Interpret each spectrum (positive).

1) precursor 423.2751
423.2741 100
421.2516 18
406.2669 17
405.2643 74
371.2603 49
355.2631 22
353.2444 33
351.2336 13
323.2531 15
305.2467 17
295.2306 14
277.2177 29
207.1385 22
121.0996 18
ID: Ion formula probably C24H39O6+. RT = 5.5 min

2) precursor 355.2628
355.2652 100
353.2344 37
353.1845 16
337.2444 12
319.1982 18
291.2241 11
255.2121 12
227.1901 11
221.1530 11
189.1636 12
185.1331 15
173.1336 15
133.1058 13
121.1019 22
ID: Ion formula C24H35O2+; adduct and structure open. This scan alone may not settle the call. RT = 5.5 min

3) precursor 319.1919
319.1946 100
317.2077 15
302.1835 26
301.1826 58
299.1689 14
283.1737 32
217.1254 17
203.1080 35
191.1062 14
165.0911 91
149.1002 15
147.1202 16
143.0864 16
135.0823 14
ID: Precursor loses H2O to 301.1826. Fragments with one fitting formula: 143.0864 C11H11+. RT = 5.5 min

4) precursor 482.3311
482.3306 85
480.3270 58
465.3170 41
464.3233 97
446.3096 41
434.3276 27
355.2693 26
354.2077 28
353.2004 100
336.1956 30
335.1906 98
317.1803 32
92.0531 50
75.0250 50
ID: Tentatively CSCCNC(=O)CCC(C)C1CCC2C3C(O)C(O)C4CC(O)CCC4(C)C3CCC12C or a related isomer (C27H47NO4S, [M+H]+). Class: Steroids and steroid derivatives. RT = 5.5 min.
Fragment ions: 482.3306 C27H48NO4S+ precursor; 464.3233 C27H46NO3S+ (loss of H2O); 446.3096 C27H44NO2S+ (loss of 2 H2O); 434.3276 C26H44NO4+ (loss of CH4S); 355.2693 C21H39O2S+ (loss of C6H9NO2); 354.2077 C19H32NO3S+ (loss of C8H16O); 317.1803 C16H29O4S+ (loss of C11H19N); 92.0531 C3H10NS+; 75.0250 C3H7S+
Possible structures for C27H47NO4S [M+H]+ (probability): CSCCNC(=O)CCC(C)C1CCC2C3C(O)C(O)C4CC(O)CCC4(C)C3CCC12C: 0.38; CSCCNC1CCC2(C)C(C1)CC(O)C1C2CC(O)C2(C)C(C(C)CCC(=O)O)CCC12: 0.15; CSCCNC(=O)CCC(C)C1CCC2C3C(O)CC4CC(O)CCC4(C)C3CC(O)C12C: 0.03; none of these: 0.44

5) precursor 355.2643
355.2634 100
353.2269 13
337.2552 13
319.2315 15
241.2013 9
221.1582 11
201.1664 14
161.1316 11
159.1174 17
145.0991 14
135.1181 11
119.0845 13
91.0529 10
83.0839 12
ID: Ion formula probably C24H35O2+. RT = 5.6 min

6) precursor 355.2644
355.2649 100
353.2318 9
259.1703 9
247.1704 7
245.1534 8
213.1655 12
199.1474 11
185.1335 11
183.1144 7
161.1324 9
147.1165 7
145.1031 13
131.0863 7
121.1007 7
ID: Ion formula probably C24H35O2+. Possibly formed in the source. RT = 5.6 min.
Fragment ions: 355.2649 C24H35O2+ precursor; 259.1703 C17H23O2+ (loss of C7H12); 247.1704 C16H23O2+ (loss of C8H12); 245.1534 C16H21O2+ (loss of C8H14); 213.1655 C16H21+ (loss of C8H14O2); 199.1474 C15H19+ (loss of C9H16O2); 185.1335 C14H17+ (loss of C10H18O2); 161.1324 C12H17+ (loss of C12H18O2); 147.1165 C11H15+; 131.0863 C10H11+; 121.1007 C9H13+

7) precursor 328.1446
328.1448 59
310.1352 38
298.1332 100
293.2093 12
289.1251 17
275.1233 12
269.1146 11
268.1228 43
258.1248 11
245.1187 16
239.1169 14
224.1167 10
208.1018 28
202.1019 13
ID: Formula candidates: C18H19FN3O2+, score 0.80. The first would be C18H18FN3O2 as [M+H]+. Under C18H19FN3O2+: fragments: 310.1352 C18H17FN3O+, 298.1332 C17H17FN3O+, 268.1228 C16H15FN3+, 258.1248 C14H16N3O2+, 239.1169 C15H15N2O+, 224.1167 C14H14N3+, 202.1019 C13H13FN+. Precursor loses H2O to 310.1352, CH2O to 298.1332, C2H4O2 to 268.1228. RT = 5.7 min

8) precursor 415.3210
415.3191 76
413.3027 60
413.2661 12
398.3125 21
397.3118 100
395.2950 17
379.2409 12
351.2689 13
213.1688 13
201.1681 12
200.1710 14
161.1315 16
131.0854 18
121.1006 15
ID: Ion formula C27H43O3+; adduct and structure open. RT = 5.7 min

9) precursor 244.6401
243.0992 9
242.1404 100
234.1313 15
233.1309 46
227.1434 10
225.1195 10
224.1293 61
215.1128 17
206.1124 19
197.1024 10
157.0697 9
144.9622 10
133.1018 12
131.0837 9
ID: No confident match or formula. RT = 5.7 min

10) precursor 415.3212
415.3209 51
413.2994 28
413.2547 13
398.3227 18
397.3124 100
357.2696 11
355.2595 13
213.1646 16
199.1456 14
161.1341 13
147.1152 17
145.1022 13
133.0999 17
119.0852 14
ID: Ion formula C27H43O3+; adduct and structure open. RT = 5.7 min

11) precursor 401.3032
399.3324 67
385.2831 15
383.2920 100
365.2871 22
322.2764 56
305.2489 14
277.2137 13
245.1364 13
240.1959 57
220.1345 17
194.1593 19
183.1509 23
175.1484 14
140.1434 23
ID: Precursor loses H2O to 383.2920. Fragments with one fitting formula: 140.1434 C9H18N+. RT = 5.7 min

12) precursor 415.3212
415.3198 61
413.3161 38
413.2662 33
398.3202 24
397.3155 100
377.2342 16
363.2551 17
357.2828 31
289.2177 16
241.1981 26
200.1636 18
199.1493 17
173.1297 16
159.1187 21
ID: Ion formula C27H43O3+; adduct and structure open. Much of the strong signal is not assigned to this ion. RT = 5.8 min

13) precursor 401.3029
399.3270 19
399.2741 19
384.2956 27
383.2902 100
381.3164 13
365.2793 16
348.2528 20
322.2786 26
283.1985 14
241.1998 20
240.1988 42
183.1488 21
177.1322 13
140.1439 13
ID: Precursor loses H2O to 383.2902, 2 H2O to 365.2793. Fragments with one fitting formula: 140.1439 C9H18N+. RT = 5.8 min

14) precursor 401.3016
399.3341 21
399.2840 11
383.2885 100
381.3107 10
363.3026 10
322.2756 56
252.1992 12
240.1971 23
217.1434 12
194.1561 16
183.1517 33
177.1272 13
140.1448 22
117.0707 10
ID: Precursor loses H2O to 383.2885. Fragments with one fitting formula: 140.1448 C9H18N+, 117.0707 C9H9+. RT = 5.8 min

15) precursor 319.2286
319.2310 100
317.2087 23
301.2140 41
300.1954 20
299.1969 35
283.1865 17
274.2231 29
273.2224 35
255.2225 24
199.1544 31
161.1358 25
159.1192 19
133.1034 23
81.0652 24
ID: Precursor loses CH2O2 to 273.2224. RT = 5.8 min

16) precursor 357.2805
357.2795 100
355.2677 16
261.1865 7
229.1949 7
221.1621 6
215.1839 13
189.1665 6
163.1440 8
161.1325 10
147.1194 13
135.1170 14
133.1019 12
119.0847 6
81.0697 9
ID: Ion formula C24H37O2+; adduct and structure open. RT = 5.8 min

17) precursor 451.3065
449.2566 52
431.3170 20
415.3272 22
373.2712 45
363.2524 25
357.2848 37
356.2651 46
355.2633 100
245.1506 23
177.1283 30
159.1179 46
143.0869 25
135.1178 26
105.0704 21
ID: Ion formula probably C26H43O6+. RT = 5.8 min.
Fragment ions: 373.2712 C24H37O3+ (loss of C2H6O3); 363.2524 C22H35O4+ (loss of C4H8O2); 355.2633 C24H35O2+ (loss of C2H8O4); 177.1283 C12H17O+; 159.1179 C12H15+; 143.0869 C11H11+; 135.1178 C10H15+; 105.0704 C8H9+

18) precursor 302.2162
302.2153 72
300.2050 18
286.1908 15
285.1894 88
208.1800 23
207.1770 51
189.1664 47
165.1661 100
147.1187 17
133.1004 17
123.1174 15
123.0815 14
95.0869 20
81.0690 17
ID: Ion formula probably C16H32NO2S+. This scan alone may not settle the call. RT = 5.9 min

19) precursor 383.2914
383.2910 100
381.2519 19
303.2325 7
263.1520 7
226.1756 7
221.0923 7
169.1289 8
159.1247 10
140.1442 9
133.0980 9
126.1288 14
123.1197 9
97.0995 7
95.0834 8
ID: Ion formula probably C21H39N2O4+. Another ion of the same compound would help confirm this. RT = 5.9 min.
Fragment ions: 383.2910 C21H39N2O4+ precursor; 303.2325 C20H31O2+ (loss of CH8N2O2); 140.1442 C9H18N+; 133.0980 C5H13N2O2+; 126.1288 C8H16N+

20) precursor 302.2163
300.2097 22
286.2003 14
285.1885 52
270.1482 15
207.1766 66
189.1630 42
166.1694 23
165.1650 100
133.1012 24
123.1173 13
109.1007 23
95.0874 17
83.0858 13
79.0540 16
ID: Ion formula probably C16H32NO2S+. This scan alone may not settle the call. RT = 5.9 min.
Fragment ions: 285.1885 C16H29O2S+ (loss of NH3); 207.1766 C14H23O+ (loss of C2H9NOS); 189.1630 C14H21+ (loss of C2H11NO2S); 165.1650 C12H21+ (loss of C4H11NO2S); 133.1012 C10H13+ (loss of C6H19NO2S); 123.1173 C9H15+ (loss of C7H17NO2S); 109.1007 C8H13+ (loss of C8H19NO2S); 83.0858 C6H11+; 79.0540 C6H7+

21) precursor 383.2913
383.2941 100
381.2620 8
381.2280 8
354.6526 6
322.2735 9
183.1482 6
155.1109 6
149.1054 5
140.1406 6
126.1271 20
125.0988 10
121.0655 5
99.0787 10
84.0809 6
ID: Fragments with one fitting formula: 126.1271 C8H16N+, 84.0809 C5H10N+. Commonly read as 84.0809 (lysine or pipecolate immonium), though other structures fit. RT = 5.9 min

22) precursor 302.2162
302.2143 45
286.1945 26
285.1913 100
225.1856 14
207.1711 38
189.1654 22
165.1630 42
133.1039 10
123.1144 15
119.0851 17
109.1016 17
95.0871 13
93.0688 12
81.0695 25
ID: Ion formula probably C16H32NO2S+. This scan alone may not settle the call. RT = 6.0 min.
Fragment ions: 302.2143 C16H32NO2S+ precursor; 285.1913 C16H29O2S+ (loss of NH3); 225.1856 C14H25O2+ (loss of C2H7NS); 189.1654 C14H21+ (loss of C2H11NO2S); 165.1630 C12H21+ (loss of C4H11NO2S); 133.1039 C7H17S+ (loss of C9H15NO2); 119.0851 C9H11+ (loss of C7H21NO2S); 109.1016 C8H13+ (loss of C8H19NO2S); 95.0871 C7H11+; 93.0688 C7H9+; 81.0695 C6H9+

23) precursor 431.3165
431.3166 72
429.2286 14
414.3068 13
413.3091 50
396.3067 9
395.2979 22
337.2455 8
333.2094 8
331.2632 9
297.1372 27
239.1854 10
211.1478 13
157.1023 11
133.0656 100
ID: Ion formula probably C27H43O4+. RT = 6.0 min.
Fragment ions: 431.3166 C27H43O4+ precursor; 413.3091 C27H41O3+ (loss of H2O); 395.2979 C27H39O2+ (loss of 2 H2O); 333.2094 C20H29O4+ (loss of C7H14); 331.2632 C22H35O2+ (loss of C5H8O2); 211.1478 C16H19+; 157.1023 C12H13+; 133.0656 C9H9O+

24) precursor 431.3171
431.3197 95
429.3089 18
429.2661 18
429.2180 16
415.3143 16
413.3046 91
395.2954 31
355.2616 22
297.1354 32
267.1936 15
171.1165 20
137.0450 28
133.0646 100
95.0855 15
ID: Ion formula probably C27H43O4+. RT = 6.0 min.
Fragment ions: 431.3197 C27H43O4+ precursor; 413.3046 C27H41O3+ (loss of H2O); 395.2954 C27H39O2+ (loss of 2 H2O); 355.2616 C24H35O2+ (loss of C3H8O2); 267.1936 C16H27O3+ (loss of C11H16O); 171.1165 C13H15+; 133.0646 C9H9O+; 95.0855 C7H11+

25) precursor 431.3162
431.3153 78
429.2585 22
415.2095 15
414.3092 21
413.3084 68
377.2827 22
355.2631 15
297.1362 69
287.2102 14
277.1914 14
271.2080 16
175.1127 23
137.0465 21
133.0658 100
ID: Ion formula probably C27H43O4+. RT = 6.1 min.
Fragment ions: 431.3153 C27H43O4+ precursor; 413.3084 C27H41O3+ (loss of H2O); 377.2827 C27H37O+ (loss of 3 H2O); 355.2631 C24H35O2+ (loss of C3H8O2); 271.2080 C19H27O+ (loss of C8H16O3); 175.1127 C12H15O+; 133.0658 C9H9O+

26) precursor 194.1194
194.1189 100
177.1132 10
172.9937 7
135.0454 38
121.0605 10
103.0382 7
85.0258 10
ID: Ion formula C11H16NO2+; adduct and structure open. This scan alone may not settle the call. RT = 6.1 min

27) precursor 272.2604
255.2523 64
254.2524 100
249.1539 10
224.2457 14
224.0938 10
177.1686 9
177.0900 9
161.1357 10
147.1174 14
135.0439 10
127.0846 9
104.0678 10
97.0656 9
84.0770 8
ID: Ion formula C16H34NO2+; adduct and structure open. This scan alone may not settle the call. RT = 6.1 min

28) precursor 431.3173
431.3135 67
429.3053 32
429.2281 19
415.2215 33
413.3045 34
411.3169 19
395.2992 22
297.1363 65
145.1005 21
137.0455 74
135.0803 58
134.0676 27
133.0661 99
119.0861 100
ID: Ion formula probably C27H43O4+. RT = 6.1 min

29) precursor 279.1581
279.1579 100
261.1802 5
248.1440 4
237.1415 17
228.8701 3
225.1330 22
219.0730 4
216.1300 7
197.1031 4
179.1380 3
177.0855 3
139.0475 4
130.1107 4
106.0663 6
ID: Ion formula probably C14H24NaO4+. This scan alone may not settle the call. RT = 6.1 min

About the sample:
Source: Mus musculus
MS platform: maXis
Strain: C57Bl/6
Material: feces
Extract: ethanol-water (9:1)
Antibiotics: none
Time: 6 months
Genotype: Cd8a knockout
Health: NASH, obesity, CD8KO
Treatment: high-fat diet
Method: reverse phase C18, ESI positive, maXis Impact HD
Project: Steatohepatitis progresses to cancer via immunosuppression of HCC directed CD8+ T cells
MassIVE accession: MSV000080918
